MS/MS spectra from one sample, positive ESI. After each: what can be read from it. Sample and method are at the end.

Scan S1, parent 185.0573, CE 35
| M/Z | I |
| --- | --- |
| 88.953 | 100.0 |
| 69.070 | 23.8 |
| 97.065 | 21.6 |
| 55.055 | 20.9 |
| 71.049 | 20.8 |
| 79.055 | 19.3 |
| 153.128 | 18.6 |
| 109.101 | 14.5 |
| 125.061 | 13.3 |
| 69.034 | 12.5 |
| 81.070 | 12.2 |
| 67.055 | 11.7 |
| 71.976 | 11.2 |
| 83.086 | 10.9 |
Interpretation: Composition C10H10NaO2+; not identified further. This ion alone may not settle the call. The spectrum may be mixed. Retention 8.5 min.

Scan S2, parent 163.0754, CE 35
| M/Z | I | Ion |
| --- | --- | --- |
| 117.070 | 100.0 | C9H9+ (loss of CH2O2) |
| 73.029 | 85.6 | C3H5O2+ (loss of C7H6) |
| 84.960 | 67.3 |  |
| 145.065 | 64.7 | C10H9O+ (loss of H2O) |
| 115.055 | 56.4 | C9H7+ (loss of CH4O2) |
| 74.032 | 41.3 |  |
| 57.070 | 39.7 |  |
| 102.968 | 39.5 |  |
| 89.060 | 28.0 |  |
| 54.947 | 25.3 |  |
| 91.054 | 24.3 | C7H7+ (loss of C3H4O2) |
| 88.953 | 20.9 |  |
| 55.054 | 17.7 | C4H7+ |
| 56.965 | 12.6 |  |
Interpretation: C10H11O2+; most likely C10H10O2 as [M+H]+. No structure assigned. The spectrum may be mixed. Retention 8.5 min.
Chance of each structure for C10H10O2 [M+H]+: 2-Methylcinnamic Acid, Cc1ccccc1C=CC(=O)O, p=8%; 1,2-dihydronaphthalene-1,2-diol, OC1C=Cc2ccccc2C1O, p=7%; not listed, p=85%

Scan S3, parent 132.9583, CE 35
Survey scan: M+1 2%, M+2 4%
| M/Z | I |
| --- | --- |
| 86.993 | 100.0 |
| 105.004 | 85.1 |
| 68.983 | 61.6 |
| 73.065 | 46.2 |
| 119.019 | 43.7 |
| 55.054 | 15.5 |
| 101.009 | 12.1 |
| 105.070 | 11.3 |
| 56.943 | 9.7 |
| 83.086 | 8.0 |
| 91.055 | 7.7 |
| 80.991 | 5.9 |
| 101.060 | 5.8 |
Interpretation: No confident match or formula. Retention 8.5 min.

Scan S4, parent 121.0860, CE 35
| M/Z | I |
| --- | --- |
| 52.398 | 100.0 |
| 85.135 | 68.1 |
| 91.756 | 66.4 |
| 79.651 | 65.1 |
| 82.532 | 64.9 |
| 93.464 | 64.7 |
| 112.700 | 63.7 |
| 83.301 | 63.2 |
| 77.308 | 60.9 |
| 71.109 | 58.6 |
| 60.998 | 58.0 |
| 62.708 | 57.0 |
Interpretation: Best ion formula, uncertain: C5H13O3+. This scan alone may not settle the call. Much of the strong signal is not assigned to this ion. The spectrum may be mixed. Retention 8.6 min.

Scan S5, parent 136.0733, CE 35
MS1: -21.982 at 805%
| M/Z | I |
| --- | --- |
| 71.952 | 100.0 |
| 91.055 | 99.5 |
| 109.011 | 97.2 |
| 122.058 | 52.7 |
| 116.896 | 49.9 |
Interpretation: Composition C6H11NNaO+; not identified further. This ion alone may not settle the call. Retention 8.6 min.

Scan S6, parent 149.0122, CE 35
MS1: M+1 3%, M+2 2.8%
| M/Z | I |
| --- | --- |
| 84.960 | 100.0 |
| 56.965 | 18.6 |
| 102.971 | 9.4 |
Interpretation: Reads as calcium adduct ion (CaC3H9O4+). Retention 8.6 min.

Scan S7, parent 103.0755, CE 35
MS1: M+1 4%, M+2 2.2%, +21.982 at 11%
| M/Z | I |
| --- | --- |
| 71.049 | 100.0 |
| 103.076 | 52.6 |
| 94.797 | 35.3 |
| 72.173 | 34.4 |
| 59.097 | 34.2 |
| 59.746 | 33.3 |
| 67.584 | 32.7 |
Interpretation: Composition C5H11O2+; not identified further. This scan alone may not settle the call. Retention 8.6 min.

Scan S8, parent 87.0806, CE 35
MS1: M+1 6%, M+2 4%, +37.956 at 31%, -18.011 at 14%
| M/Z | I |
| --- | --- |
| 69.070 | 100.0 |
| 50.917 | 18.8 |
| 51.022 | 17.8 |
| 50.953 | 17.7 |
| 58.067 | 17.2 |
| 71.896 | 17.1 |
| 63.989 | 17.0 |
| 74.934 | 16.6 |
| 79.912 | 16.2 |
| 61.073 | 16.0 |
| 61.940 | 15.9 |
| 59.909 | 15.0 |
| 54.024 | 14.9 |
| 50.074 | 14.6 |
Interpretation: Best ion formula, uncertain: C5H11O+. Much of the strong signal is not assigned to this ion. Retention 8.6 min.

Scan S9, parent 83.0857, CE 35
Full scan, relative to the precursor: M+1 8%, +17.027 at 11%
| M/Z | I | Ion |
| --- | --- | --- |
| 55.055 | 100.0 | C4H7+ (loss of C2H4) |
| 55.053 | 14.4 |  |
| 53.023 | 12.9 |  |
| 70.962 | 12.5 |  |
| 69.067 | 12.2 |  |
Interpretation: Best ion formula, uncertain: C6H11+. Retention 8.6 min.

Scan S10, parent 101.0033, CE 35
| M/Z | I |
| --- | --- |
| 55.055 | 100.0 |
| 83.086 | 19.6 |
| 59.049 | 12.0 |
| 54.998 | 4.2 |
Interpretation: Not annotated. The spectrum may be mixed. Retention 8.6 min.

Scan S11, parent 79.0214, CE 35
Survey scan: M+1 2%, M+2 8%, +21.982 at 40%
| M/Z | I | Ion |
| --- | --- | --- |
| 63.998 | 100.0 |  |
| 79.022 | 83.2 | C2H7OS+ (precursor) |
| 61.011 | 22.2 | C2H5S+ (loss of H2O) |
| 62.019 | 7.1 |  |
| 62.990 | 5.5 | CH3OS+ (loss of CH4) |
Interpretation: Dimethyl sulfoxide, C[S+](C)[O-]; C2H6OS, [M+H]+. No standard was run. Retention 8.6 min.
Chance of each structure for C2H6OS [M+H]+: Dimethyl sulfoxide, C[S+](C)[O-], p=90%; not listed, p=10%

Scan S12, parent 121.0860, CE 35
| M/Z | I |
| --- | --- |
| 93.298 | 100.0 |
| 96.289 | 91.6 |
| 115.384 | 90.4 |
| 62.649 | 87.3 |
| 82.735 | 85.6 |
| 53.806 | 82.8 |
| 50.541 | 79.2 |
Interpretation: Best ion formula, uncertain: C5H13O3+. This scan alone may not settle the call. Much of the strong signal is not assigned to this ion. The spectrum may be mixed. Retention 8.6 min.

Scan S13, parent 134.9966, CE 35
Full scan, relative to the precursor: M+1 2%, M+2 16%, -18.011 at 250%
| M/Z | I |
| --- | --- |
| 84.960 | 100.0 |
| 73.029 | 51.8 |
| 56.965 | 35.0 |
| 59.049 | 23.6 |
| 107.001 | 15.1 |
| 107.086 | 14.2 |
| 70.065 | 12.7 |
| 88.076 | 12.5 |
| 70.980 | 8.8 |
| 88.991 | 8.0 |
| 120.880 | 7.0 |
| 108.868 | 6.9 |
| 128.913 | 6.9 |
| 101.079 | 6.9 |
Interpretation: Likely metal adduct ion. Retention 8.7 min.

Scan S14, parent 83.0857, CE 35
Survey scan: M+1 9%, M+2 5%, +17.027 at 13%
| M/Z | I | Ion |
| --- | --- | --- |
| 55.055 | 100.0 | C4H7+ (loss of C2H4) |
| 66.186 | 16.3 |  |
| 61.071 | 13.9 |  |
Interpretation: Composition C6H11+; not identified further. This scan alone may not settle the call. Retention 8.7 min.
Chance of each structure for C6H12O [M+H-H2O]+: 1-hexen-3-ol, C=CC(O)CCC, p=14%; 3-Hexen-1-ol, CCC=CCCO, p=6%; Cyclohexanol, OC1CCCCC1, p=4%; 3-Methyl-1-penten-3-ol, C=CC(C)(O)CC, p=4%; not listed, p=72%

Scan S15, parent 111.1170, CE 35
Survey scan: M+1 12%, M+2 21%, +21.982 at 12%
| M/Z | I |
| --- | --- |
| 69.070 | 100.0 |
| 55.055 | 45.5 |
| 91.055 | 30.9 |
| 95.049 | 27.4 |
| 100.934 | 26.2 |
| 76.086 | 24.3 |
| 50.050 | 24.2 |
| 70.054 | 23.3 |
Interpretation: Composition C8H15+; not identified further. Retention 8.7 min.

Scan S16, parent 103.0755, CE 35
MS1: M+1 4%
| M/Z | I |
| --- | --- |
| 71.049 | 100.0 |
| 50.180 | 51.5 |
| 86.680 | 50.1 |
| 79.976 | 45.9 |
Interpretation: Composition C5H11O2+; not identified further. Retention 8.7 min.

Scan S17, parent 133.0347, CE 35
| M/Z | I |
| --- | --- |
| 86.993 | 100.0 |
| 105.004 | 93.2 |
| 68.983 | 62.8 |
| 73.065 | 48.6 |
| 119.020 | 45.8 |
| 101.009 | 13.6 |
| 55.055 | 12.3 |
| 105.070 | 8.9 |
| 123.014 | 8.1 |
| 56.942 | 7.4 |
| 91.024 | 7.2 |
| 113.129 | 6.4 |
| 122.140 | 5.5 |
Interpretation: Reads as magnesium adduct ion (MgC3H9O4+). The spectrum may be mixed. Retention 8.7 min.

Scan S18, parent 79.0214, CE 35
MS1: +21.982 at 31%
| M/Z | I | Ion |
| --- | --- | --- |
| 63.998 | 100.0 |  |
| 79.022 | 78.7 | C2H7OS+ (precursor) |
| 61.011 | 18.6 | C2H5S+ (loss of H2O) |
| 62.019 | 6.0 |  |
Interpretation: Dimethyl sulfoxide, C[S+](C)[O-]; C2H6OS, [M+H]+. No standard was run. Retention 8.7 min.
Chance of each structure for C2H6OS [M+H]+: Dimethyl sulfoxide, C[S+](C)[O-], p=90%; not listed, p=10%

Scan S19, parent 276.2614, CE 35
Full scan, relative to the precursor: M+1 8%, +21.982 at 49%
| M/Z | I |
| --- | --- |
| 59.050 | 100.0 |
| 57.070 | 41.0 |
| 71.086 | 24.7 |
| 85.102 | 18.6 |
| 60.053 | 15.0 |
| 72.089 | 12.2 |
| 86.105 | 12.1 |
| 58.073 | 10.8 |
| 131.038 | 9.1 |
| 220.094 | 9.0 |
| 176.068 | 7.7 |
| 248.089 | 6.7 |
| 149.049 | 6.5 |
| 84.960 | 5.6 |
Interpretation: C16H35O3+; most likely C16H34O3 as [M+H]+. No structure assigned. The selected precursor is its M+1 isotope peak. Retention 8.7 min.

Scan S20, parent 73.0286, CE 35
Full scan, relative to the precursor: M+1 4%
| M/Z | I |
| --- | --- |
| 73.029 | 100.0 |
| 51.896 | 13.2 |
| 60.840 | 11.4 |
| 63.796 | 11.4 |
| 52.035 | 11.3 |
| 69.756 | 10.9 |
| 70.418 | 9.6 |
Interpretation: Best ion formula, uncertain: C3H5O2+. May be an in-source fragment. Retention 8.7 min.

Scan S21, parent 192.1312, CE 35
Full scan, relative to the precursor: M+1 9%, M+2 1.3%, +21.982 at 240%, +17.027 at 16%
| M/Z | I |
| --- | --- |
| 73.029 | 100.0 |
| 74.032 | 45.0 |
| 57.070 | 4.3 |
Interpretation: C9H19O4+; most likely C9H18O4 as [M+H]+. No structure assigned. The selected precursor is its M+1 isotope peak. Retention 8.7 min.

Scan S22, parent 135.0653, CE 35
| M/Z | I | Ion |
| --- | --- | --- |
| 73.029 | 100.0 | C3H5O2+ (loss of C2H6O2) |
| 84.960 | 43.2 |  |
| 56.965 | 17.8 |  |
| 59.049 | 13.8 | C3H7O+ (loss of C2H4O3) |
| 88.991 | 9.0 |  |
| 107.086 | 6.2 |  |
| 107.001 | 5.9 |  |
| 91.055 | 5.6 |  |
| 102.971 | 4.9 |  |
| 93.070 | 4.7 |  |
| 95.049 | 4.0 |  |
Interpretation: C5H11O4+; most likely C5H10O4 as [M+H]+. No structure assigned. The spectrum may be mixed. Retention 8.7 min.

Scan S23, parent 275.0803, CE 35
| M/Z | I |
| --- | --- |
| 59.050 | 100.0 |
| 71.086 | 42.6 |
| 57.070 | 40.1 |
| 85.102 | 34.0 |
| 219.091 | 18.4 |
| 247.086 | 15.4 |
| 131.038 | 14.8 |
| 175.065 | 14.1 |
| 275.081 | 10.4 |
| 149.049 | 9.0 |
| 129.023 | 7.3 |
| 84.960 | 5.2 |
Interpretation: Fragments with one fitting formula: 85.102 C6H13+, 71.086 C5H11+, 59.050 C3H7O+, 57.070 C4H9+. The spectrum may be mixed. Retention 8.7 min.

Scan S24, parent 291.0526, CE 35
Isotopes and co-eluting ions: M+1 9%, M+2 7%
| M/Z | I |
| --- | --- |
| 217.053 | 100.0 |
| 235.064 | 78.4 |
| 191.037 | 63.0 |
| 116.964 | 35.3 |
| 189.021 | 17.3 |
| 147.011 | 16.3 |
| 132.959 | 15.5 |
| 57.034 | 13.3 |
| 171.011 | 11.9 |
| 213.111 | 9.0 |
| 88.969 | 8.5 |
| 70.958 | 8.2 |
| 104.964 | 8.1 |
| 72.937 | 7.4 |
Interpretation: Reads as iron adduct ion (FeC10H19O6+). Retention 8.7 min.

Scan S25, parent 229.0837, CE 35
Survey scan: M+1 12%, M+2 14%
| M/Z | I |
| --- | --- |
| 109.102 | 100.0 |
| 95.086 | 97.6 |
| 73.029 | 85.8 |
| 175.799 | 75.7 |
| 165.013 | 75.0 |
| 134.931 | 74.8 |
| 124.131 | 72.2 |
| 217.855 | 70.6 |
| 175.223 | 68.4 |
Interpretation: Composition C9H18KO4+; not identified further. This ion alone may not settle the call. Much of the strong signal is not assigned to this ion. Retention 8.7 min.

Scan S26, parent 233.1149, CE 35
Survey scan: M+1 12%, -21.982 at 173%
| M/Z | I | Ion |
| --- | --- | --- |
| 233.116 | 100.0 | C12H18NaO3+ (precursor) |
| 57.034 | 17.0 | C3H5O+ |
| 59.050 | 6.4 | C3H7O+ |
| 81.070 | 2.1 | C6H9+ |
| 141.066 | 1.1 |  |
| 72.045 | 1.0 |  |
| 169.998 | 0.9 |  |
| 110.068 | 0.8 |  |
Interpretation: C12H18NaO3+; most likely C12H18O3 as [M+Na]+. No structure assigned. This ion alone may not settle the call. Retention 8.7 min.

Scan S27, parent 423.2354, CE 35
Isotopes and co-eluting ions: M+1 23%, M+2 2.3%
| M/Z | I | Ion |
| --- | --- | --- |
| 213.110 | 100.0 | C9H18NaO4+ |
| 233.116 | 29.8 | C12H18NaO3+ |
Interpretation: Best ion formula, uncertain: C21H36NaO7+. Retention 8.7 min.

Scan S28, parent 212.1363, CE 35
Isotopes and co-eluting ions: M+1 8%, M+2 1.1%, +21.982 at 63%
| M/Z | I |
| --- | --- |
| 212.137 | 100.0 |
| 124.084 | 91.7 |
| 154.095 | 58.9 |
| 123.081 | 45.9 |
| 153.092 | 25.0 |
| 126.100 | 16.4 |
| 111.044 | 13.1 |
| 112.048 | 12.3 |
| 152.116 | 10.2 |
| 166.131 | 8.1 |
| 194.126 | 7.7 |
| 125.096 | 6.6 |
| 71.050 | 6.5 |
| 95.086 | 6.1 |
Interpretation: Composition C12H19O3+; not identified further. The selected precursor is its M+1 isotope peak. Retention 8.7 min.

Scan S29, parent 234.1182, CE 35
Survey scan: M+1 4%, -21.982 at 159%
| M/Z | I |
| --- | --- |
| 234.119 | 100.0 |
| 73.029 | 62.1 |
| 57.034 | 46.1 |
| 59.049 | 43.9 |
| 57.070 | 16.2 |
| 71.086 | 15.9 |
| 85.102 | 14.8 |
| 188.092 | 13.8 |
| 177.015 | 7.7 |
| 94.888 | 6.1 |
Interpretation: Fragments with one fitting formula: 73.029 C3H5O2+, 57.034 C3H5O+. Retention 8.7 min.

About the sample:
Organism or sample type: Vibrio cholerae
Acquired on: Thermo Fusion Orbitrap
Study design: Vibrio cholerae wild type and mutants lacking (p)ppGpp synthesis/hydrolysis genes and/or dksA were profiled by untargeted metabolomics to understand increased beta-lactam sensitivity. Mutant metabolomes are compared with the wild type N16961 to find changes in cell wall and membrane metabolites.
This injection: strain: N16961 background; method: rp pos; material: bacterial cells; sample source: Bacterial origin; factor: mutanat
Data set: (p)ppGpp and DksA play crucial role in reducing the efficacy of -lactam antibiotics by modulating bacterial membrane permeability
